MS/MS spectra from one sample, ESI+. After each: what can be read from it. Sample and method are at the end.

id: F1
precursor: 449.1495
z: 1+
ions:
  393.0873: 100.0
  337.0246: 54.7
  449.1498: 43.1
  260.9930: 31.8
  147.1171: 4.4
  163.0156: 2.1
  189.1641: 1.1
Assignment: Neutral losses: C4H8 to 393.0873. Candidate ion formulas, none certain: C19H31O8P2+, score 0.50; C24H27NaO5P+, score 0.13. Top candidate: [M+H]+ of C19H30O8P2. Under C19H31O8P2+: assigned ions: 393.0873 C15H23O8P2+, 337.0246 C11H15O8P2+, 260.9930 C5H11O8P2+, 147.1171 C11H15+. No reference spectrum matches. Elutes at 296 s.

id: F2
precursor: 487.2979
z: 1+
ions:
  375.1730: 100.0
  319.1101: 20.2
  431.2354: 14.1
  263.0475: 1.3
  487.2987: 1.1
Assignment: [M+H]+ of C29H43O4P; best candidate, uncertain: CC(C)(C)c1cc2c(c(C(C)(C)C)c1)OP(=O)(O)Oc1c(cc(C(C)(C)C)cc1C(C)(C)C)C2. Class: Organic phosphoric acids and derivatives. Estimated probability 0.54. Elutes at 316 s.
Peak formulas, by exact mass: 319.1101 C17H20O4P+; 375.1730 C21H28O4P+; 431.2354 C25H36O4P+; 487.2987 C29H44O4P+ precursor
Chance of each structure for C29H43O4P [M+H]+: CC(C)(C)c1cc2c(c(C(C)(C)C)c1)OP(=O)(O)Oc1c(cc(C(C)(C)C)cc1C(C)(C)C)C2, p=0.54; CC(C)(C)c1ccc2c(C(C)(C)C)c1Cc1c(C(C)(C)C)ccc(c1C(C)(C)C)OP(=O)(O)O2, p=0.04; COP1(=O)Oc2c(cc(C(C)(C)C)cc2C(C)(C)C)-c2cc(C(C)(C)C)cc(C(C)(C)C)c2O1, p=0.04; CC(C)(C)c1cc2c(c(C(C)(C)C)c1)Cc1c(cc(C(C)(C)C)cc1C(C)(C)C)OP(=O)(O)O2, p=0.04; other, p=0.34

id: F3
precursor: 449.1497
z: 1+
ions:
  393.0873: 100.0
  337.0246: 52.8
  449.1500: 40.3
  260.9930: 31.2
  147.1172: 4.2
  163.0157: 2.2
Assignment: Neutral losses: C4H8 to 393.0873. Candidate ion formulas, none certain: C19H31O8P2+, score 0.45; C24H27NaO5P+, score 0.10. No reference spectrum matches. Elutes at 305 s.

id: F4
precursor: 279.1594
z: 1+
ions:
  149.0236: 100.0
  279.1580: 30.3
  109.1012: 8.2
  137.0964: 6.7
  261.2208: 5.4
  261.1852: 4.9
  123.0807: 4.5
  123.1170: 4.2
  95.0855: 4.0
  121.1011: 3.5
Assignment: C16H23O4+; most likely C16H22O4 as [M+H]+. No structure assigned. Class: Benzene and substituted derivatives. Estimated probability 0.93. Elutes at 291 s.
Peak formulas, by exact mass: 95.0855 C7H11+; 109.1012 C8H13+; 123.0807 C8H11O+; 123.1170 C9H15+; 137.0964 C9H13O+; 149.0236 C8H5O3+; 279.1580 C16H23O4+ precursor
Chance of each structure for C16H22O4 [M+H]+: Dibutyl phthalate, CCCCOC(=O)c1ccccc1C(=O)OCCCC, p=0.30; Diisobutyl phthalate, CC(C)COC(=O)c1ccccc1C(=O)OCC(C)C, p=0.07; MEHP, CCCCC(CC)COC(=O)c1ccccc1C(=O)O, p=0.05; other, p=0.58

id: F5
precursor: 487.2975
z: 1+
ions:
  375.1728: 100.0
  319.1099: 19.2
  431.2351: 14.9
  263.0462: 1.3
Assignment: [M+H]+ of C29H43O4P; best candidate, uncertain: CC(C)(C)c1cc2c(c(C(C)(C)C)c1)OP(=O)(O)Oc1c(cc(C(C)(C)C)cc1C(C)(C)C)C2. Class: Organic phosphoric acids and derivatives. Estimated probability 0.54. Elutes at 337 s.
Peak formulas, by exact mass: 319.1099 C17H20O4P+; 375.1728 C21H28O4P+; 431.2351 C25H36O4P+
Chance of each structure for C29H43O4P [M+H]+: CC(C)(C)c1cc2c(c(C(C)(C)C)c1)OP(=O)(O)Oc1c(cc(C(C)(C)C)cc1C(C)(C)C)C2, p=0.54; CC(C)(C)c1ccc2c(C(C)(C)C)c1Cc1c(C(C)(C)C)ccc(c1C(C)(C)C)OP(=O)(O)O2, p=0.04; COP1(=O)Oc2c(cc(C(C)(C)C)cc2C(C)(C)C)-c2cc(C(C)(C)C)cc(C(C)(C)C)c2O1, p=0.04; CC(C)(C)c1cc2c(c(C(C)(C)C)c1)Cc1c(cc(C(C)(C)C)cc1C(C)(C)C)OP(=O)(O)O2, p=0.04; other, p=0.34

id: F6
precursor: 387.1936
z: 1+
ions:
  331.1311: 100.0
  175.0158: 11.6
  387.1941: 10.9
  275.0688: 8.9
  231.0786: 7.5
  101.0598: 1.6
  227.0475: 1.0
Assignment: Neutral losses: C4H8 to 331.1311. Candidate ion formulas, none certain: C19H32O6P+, score 0.58; C24H28NaO3+, score 0.09. Under C19H32O6P+: fragment formulas: 331.1311 C15H24O6P+, 275.0688 C11H16O6P+, 231.0786 C10H16O4P+, 175.0158 C6H8O4P+. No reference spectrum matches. Elutes at 285 s.

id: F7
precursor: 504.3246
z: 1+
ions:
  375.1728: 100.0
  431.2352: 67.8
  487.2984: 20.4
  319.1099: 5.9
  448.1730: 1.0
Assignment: Ion formula probably C29H47NO4P+. Estimated probability 0.59. Elutes at 313 s.
Peak formulas, by exact mass: 319.1099 C17H20O4P+; 375.1728 C21H28O4P+; 431.2352 C25H36O4P+; 487.2984 C29H44O4P+
Chance of each structure for C29H43O4P [M+NH4]+: CC(C)(C)c1cc2c(c(C(C)(C)C)c1)OP(=O)(O)Oc1c(cc(C(C)(C)C)cc1C(C)(C)C)C2, p=0.47; other, p=0.53

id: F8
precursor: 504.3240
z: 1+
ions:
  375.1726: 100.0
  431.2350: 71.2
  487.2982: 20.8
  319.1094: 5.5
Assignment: Ion formula probably C29H47NO4P+. Estimated probability 0.59. Elutes at 335 s.
Peak formulas, by exact mass: 319.1094 C17H20O4P+; 375.1726 C21H28O4P+; 431.2350 C25H36O4P+; 487.2982 C29H44O4P+
Chance of each structure for C29H43O4P [M+NH4]+: CC(C)(C)c1cc2c(c(C(C)(C)C)c1)OP(=O)(O)Oc1c(cc(C(C)(C)C)cc1C(C)(C)C)C2, p=0.47; other, p=0.53

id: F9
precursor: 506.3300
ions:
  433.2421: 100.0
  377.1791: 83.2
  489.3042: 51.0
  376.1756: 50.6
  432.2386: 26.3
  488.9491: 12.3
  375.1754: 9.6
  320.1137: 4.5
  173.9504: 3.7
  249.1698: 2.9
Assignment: Ion formula probably C29H47NO4P+. What was isolated is the M+2 isotope of that ion. Elutes at 335 s.

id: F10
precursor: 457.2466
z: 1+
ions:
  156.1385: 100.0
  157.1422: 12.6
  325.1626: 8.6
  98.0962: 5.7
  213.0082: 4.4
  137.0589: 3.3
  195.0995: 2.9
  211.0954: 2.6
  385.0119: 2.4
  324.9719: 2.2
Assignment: Fragments with one fitting formula: 156.1385 C9H18NO+, 98.0962 C6H12N+. Formula: undetermined. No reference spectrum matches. Elutes at 313 s.

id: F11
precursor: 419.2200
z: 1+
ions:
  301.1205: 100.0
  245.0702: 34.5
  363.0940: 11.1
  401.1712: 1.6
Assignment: Ion formula probably C25H32NaO4+. Estimated probability 0.62. Elutes at 273 s.
Peak formulas, by exact mass: 301.1205 C19H18NaO2+

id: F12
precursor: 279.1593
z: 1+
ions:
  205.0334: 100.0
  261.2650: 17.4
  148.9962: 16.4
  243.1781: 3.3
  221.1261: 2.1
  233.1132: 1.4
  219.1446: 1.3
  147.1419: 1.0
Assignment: Composition C16H23O4+; not identified further. This scan alone may not settle the call. Some main peaks are unassigned, so the spectrum may be mixed. Elutes at 328 s.

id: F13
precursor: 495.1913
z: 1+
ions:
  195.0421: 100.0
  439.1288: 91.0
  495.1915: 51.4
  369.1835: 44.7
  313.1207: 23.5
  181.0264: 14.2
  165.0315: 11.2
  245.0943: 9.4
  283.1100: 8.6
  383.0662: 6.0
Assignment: Neutral losses: C4H8 to 439.1288. Candidate ion formulas, none certain: C21H37O9P2+, score 0.82. Top candidate: [M+H]+ of C21H36O9P2. Under C21H37O9P2+: fragment formulas: 439.1288 C17H29O9P2+, 383.0662 C13H21O9P2+, 369.1835 C19H30O5P+, 313.1207 C15H22O5P+, 283.1100 C14H20O4P+, 245.0943 C11H18O4P+, 195.0421 C6H12O5P+, 181.0264 C5H10O5P+, 165.0315 C5H10O4P+. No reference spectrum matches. Elutes at 277 s.

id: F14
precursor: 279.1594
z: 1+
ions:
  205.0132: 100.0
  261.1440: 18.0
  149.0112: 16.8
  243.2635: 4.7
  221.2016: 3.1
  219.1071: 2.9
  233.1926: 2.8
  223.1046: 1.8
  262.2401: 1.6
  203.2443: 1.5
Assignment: Composition C16H23O4+; not identified further. This scan alone may not settle the call. Some main peaks are unassigned, so the spectrum may be mixed. Elutes at 308 s.

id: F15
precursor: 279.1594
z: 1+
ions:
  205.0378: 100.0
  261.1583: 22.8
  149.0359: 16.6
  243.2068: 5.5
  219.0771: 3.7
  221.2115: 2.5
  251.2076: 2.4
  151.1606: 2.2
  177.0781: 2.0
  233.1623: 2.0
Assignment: Composition C16H23O4+; not identified further. This scan alone may not settle the call. Some main peaks are unassigned, so the spectrum may be mixed. Elutes at 292 s.

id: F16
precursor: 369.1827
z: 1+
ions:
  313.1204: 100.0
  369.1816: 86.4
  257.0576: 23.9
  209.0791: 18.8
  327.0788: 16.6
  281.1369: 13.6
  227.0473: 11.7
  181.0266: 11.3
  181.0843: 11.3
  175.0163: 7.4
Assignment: Ion formula probably C21H25N2O4+. This scan alone may not settle the call. Elutes at 299 s.

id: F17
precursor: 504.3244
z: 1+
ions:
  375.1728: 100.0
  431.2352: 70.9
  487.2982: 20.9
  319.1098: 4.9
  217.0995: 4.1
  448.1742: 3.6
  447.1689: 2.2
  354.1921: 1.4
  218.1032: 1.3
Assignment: Ion formula probably C29H47NO4P+. Estimated probability 0.59. Elutes at 324 s.
Peak formulas, by exact mass: 217.0995 C10H18O3P+; 319.1098 C17H20O4P+; 375.1728 C21H28O4P+; 431.2352 C25H36O4P+; 487.2982 C29H44O4P+
Chance of each structure for C29H43O4P [M+NH4]+: CC(C)(C)c1cc2c(c(C(C)(C)C)c1)OP(=O)(O)Oc1c(cc(C(C)(C)C)cc1C(C)(C)C)C2, p=0.47; other, p=0.53

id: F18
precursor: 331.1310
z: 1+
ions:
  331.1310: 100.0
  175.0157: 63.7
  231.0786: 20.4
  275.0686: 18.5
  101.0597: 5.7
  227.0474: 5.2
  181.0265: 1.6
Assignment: Ion formula probably C15H24O6P+. Estimated probability 0.50. Elutes at 278 s.
Peak formulas, by exact mass: 101.0597 C5H9O2+; 175.0157 C6H8O4P+; 227.0474 C10H12O4P+; 231.0786 C10H16O4P+; 275.0686 C11H16O6P+; 331.1310 C15H24O6P+ precursor
Chance of each structure for C15H23O6P [M+H]+: CCCCOP(=O)(OCC1(CO)COC1)Oc1ccccc1 (in silico), p=0.15; other, p=0.85

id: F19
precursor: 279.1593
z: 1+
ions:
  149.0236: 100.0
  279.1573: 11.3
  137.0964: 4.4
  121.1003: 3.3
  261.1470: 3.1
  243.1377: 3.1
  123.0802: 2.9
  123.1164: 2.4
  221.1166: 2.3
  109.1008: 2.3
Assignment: C16H23O4+; most likely C16H22O4 as [M+H]+. No structure assigned. Class: Benzene and substituted derivatives. Estimated probability 0.96. Elutes at 328 s.
Peak formulas, by exact mass: 137.0964 C9H13O+; 149.0236 C8H5O3+; 279.1573 C16H23O4+ precursor
Chance of each structure for C16H22O4 [M+H]+: Dibutyl phthalate, CCCCOC(=O)c1ccccc1C(=O)OCCCC, p=0.30; Diisobutyl phthalate, CC(C)COC(=O)c1ccccc1C(=O)OCC(C)C, p=0.07; MEHP, CCCCC(CC)COC(=O)c1ccccc1C(=O)O, p=0.05; other, p=0.58

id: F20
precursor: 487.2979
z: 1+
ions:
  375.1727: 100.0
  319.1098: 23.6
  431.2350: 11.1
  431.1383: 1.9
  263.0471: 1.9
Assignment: [M+H]+ of C29H43O4P; best candidate, uncertain: CC(C)(C)c1cc2c(c(C(C)(C)C)c1)OP(=O)(O)Oc1c(cc(C(C)(C)C)cc1C(C)(C)C)C2. Class: Organic phosphoric acids and derivatives. Estimated probability 0.54. Elutes at 298 s.
Peak formulas, by exact mass: 319.1098 C17H20O4P+; 375.1727 C21H28O4P+; 431.2350 C25H36O4P+
Chance of each structure for C29H43O4P [M+H]+: CC(C)(C)c1cc2c(c(C(C)(C)C)c1)OP(=O)(O)Oc1c(cc(C(C)(C)C)cc1C(C)(C)C)C2, p=0.54; CC(C)(C)c1ccc2c(C(C)(C)C)c1Cc1c(C(C)(C)C)ccc(c1C(C)(C)C)OP(=O)(O)O2, p=0.04; COP1(=O)Oc2c(cc(C(C)(C)C)cc2C(C)(C)C)-c2cc(C(C)(C)C)cc(C(C)(C)C)c2O1, p=0.04; CC(C)(C)c1cc2c(c(C(C)(C)C)c1)Cc1c(cc(C(C)(C)C)cc1C(C)(C)C)OP(=O)(O)O2, p=0.04; other, p=0.34

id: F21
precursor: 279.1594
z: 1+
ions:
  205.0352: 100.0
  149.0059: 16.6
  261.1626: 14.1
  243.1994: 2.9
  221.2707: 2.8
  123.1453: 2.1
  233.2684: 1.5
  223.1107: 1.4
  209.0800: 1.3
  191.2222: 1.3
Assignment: Composition C16H23O4+; not identified further. This scan alone may not settle the call. Some main peaks are unassigned, so the spectrum may be mixed. Elutes at 318 s.

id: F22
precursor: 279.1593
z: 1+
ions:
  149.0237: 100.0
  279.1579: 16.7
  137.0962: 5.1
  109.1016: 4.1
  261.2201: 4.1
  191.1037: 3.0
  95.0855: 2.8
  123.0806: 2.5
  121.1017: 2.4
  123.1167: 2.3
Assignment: Tentatively Dibutyl phthalate, CCCCOC(=O)c1ccccc1C(=O)OCCCC or a related isomer (C16H22O4, [M+H]+). Class: Benzene and substituted derivatives. Estimated probability 0.50. Elutes at 343 s.
Peak formulas, by exact mass: 109.1016 C8H13+; 137.0962 C9H13O+; 149.0237 C8H5O3+; 279.1579 C16H23O4+ precursor
Chance of each structure for C16H22O4 [M+H]+: Dibutyl phthalate, CCCCOC(=O)c1ccccc1C(=O)OCCCC, p=0.50; Diisobutyl phthalate, CC(C)COC(=O)c1ccccc1C(=O)OCC(C)C, p=0.07; MEHP, CCCCC(CC)COC(=O)c1ccccc1C(=O)O, p=0.05; other, p=0.38

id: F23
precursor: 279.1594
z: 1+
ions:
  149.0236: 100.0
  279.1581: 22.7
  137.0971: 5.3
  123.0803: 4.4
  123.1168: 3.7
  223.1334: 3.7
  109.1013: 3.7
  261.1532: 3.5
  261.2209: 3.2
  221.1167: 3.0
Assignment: Tentatively Dibutyl phthalate, CCCCOC(=O)c1ccccc1C(=O)OCCCC or a related isomer (C16H22O4, [M+H]+). Class: Benzene and substituted derivatives. Estimated probability 0.50. Elutes at 307 s.
Peak formulas, by exact mass: 123.0803 C8H11O+; 137.0971 C9H13O+; 149.0236 C8H5O3+; 279.1581 C16H23O4+ precursor
Chance of each structure for C16H22O4 [M+H]+: Dibutyl phthalate, CCCCOC(=O)c1ccccc1C(=O)OCCCC, p=0.50; Diisobutyl phthalate, CC(C)COC(=O)c1ccccc1C(=O)OCC(C)C, p=0.07; MEHP, CCCCC(CC)COC(=O)c1ccccc1C(=O)O, p=0.05; other, p=0.38

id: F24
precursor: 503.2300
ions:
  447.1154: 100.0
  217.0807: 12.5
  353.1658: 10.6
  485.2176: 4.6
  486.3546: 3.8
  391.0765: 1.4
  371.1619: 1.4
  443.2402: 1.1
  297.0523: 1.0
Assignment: Ion formula probably C28H31N4O5+. This scan alone may not settle the call. Some main peaks are unassigned, so the spectrum may be mixed. Elutes at 326 s.

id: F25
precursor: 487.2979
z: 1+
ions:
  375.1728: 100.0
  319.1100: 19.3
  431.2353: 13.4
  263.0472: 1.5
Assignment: [M+H]+ of C29H43O4P; best candidate, uncertain: CC(C)(C)c1cc2c(c(C(C)(C)C)c1)OP(=O)(O)Oc1c(cc(C(C)(C)C)cc1C(C)(C)C)C2. Class: Organic phosphoric acids and derivatives. Estimated probability 0.54. Elutes at 306 s.
Peak formulas, by exact mass: 319.1100 C17H20O4P+; 375.1728 C21H28O4P+; 431.2353 C25H36O4P+
Chance of each structure for C29H43O4P [M+H]+: CC(C)(C)c1cc2c(c(C(C)(C)C)c1)OP(=O)(O)Oc1c(cc(C(C)(C)C)cc1C(C)(C)C)C2, p=0.54; CC(C)(C)c1ccc2c(C(C)(C)C)c1Cc1c(C(C)(C)C)ccc(c1C(C)(C)C)OP(=O)(O)O2, p=0.04; COP1(=O)Oc2c(cc(C(C)(C)C)cc2C(C)(C)C)-c2cc(C(C)(C)C)cc(C(C)(C)C)c2O1, p=0.04; CC(C)(C)c1cc2c(c(C(C)(C)C)c1)Cc1c(cc(C(C)(C)C)cc1C(C)(C)C)OP(=O)(O)O2, p=0.04; other, p=0.34

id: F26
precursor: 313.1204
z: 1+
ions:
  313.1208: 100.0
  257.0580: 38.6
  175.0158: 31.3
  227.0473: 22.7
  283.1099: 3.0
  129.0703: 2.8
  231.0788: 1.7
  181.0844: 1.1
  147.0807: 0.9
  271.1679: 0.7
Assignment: Neutral losses: C4H8 to 257.0580. Candidate ion formulas, none certain: C15H22O5P+, score 0.73; C20H18NaO2+, score 0.16. Top candidate: [M+H]+ of C15H21O5P. Under C15H22O5P+: peaks explained: 283.1099 C14H20O4P+, 257.0580 C11H14O5P+, 231.0788 C10H16O4P+, 227.0473 C10H12O4P+, 175.0158 C6H8O4P+, 129.0703 C10H9+. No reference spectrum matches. Elutes at 289 s.

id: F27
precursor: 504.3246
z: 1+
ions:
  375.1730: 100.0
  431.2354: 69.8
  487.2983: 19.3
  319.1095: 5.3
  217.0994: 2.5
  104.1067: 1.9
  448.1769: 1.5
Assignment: Ion formula probably C29H47NO4P+. Estimated probability 0.59. Elutes at 303 s.
Peak formulas, by exact mass: 319.1095 C17H20O4P+; 375.1730 C21H28O4P+; 431.2354 C25H36O4P+; 487.2983 C29H44O4P+
Chance of each structure for C29H43O4P [M+NH4]+: CC(C)(C)c1cc2c(c(C(C)(C)C)c1)OP(=O)(O)Oc1c(cc(C(C)(C)C)cc1C(C)(C)C)C2, p=0.47; other, p=0.53

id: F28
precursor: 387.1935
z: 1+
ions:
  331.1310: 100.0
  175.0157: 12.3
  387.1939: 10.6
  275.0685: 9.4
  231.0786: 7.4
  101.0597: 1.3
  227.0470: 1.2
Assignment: Ion formula probably C22H23N6O+. This ion alone may not settle the call. Estimated probability 0.55. Elutes at 276 s.
Peak formulas, by exact mass: 331.1310 C18H15N6O+; 387.1939 C22H23N6O+ precursor

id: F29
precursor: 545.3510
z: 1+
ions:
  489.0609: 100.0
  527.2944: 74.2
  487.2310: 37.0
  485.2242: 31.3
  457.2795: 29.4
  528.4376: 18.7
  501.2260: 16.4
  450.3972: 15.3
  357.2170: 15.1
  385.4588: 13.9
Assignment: Ion formula probably C31H50N2O4P+. This ion alone may not settle the call. Some main peaks are unassigned, so the spectrum may be mixed. Elutes at 302 s.

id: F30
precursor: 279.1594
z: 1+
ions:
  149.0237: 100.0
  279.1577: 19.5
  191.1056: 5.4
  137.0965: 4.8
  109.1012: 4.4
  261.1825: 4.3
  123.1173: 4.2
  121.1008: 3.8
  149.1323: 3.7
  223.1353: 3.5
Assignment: C16H23O4+; most likely C16H22O4 as [M+H]+. No structure assigned. Estimated probability 0.96. Elutes at 317 s.
Peak formulas, by exact mass: 109.1012 C8H13+; 123.1173 C9H15+; 137.0965 C9H13O+; 149.0237 C8H5O3+; 279.1577 C16H23O4+ precursor
Chance of each structure for C16H22O4 [M+H]+: Dibutyl phthalate, CCCCOC(=O)c1ccccc1C(=O)OCCCC, p=0.30; Diisobutyl phthalate, CC(C)COC(=O)c1ccccc1C(=O)OCC(C)C, p=0.07; MEHP, CCCCC(CC)COC(=O)c1ccccc1C(=O)O, p=0.05; other, p=0.58

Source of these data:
Acquired on: LTQ Velos ETD
Run type: pooled QC
Method: LC-MS/MS lipidomics, positive mode
Dataset: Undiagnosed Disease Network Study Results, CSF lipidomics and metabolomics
